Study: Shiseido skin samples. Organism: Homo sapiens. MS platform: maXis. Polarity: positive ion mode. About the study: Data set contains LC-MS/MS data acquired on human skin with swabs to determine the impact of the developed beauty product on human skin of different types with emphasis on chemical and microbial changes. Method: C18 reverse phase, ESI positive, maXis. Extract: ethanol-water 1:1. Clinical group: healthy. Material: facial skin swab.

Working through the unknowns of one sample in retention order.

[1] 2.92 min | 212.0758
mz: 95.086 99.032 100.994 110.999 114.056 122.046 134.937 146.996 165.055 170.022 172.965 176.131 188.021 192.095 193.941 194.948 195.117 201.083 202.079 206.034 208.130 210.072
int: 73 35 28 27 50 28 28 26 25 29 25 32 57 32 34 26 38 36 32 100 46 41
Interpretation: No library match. No formula scored well. Small ions: 114.056 C5H8NO2+, 95.086 C7H11+.

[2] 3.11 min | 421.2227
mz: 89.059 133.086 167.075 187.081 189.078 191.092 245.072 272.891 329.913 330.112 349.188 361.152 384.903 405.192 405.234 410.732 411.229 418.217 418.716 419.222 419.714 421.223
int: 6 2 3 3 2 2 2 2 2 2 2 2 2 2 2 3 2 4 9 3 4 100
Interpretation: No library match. No formula scored well. Small ions: 89.059 C4H9O2+. Commonly read as 89.059 (polyethylene glycol unit), though other structures fit.

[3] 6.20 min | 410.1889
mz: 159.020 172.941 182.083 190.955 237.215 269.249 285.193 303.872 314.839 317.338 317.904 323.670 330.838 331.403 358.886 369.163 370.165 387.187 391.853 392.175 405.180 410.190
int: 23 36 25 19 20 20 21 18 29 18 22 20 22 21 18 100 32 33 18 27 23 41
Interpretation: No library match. No formula scored well. Losses from the precursor: H2O to 392.175.

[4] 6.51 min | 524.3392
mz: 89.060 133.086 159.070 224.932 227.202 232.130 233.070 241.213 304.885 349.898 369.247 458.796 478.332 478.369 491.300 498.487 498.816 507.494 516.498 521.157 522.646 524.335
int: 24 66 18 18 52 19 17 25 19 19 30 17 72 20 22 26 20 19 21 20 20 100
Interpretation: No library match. No formula scored well. Losses from the precursor: CH2O2 to 478.332. Small ions: 89.060 C4H9O2+. Commonly read as 89.060 (polyethylene glycol unit), though other structures fit.

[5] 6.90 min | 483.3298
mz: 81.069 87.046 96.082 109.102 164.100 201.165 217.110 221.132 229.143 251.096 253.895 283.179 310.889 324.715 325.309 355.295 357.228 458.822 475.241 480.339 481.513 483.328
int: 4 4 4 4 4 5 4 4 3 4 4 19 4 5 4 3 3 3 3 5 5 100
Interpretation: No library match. No formula scored well. Small ions: 96.082 C6H10N+, 87.046 C4H7O2+.

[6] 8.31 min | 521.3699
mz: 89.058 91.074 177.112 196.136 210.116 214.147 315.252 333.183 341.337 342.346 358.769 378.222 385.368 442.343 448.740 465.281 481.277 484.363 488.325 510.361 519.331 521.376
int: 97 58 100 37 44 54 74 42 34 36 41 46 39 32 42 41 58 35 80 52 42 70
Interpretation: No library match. No formula scored well. Small ions: 91.074 C4H11O2+, 89.058 C4H9O2+. Commonly read as 89.058 (polyethylene glycol unit), though other structures fit.
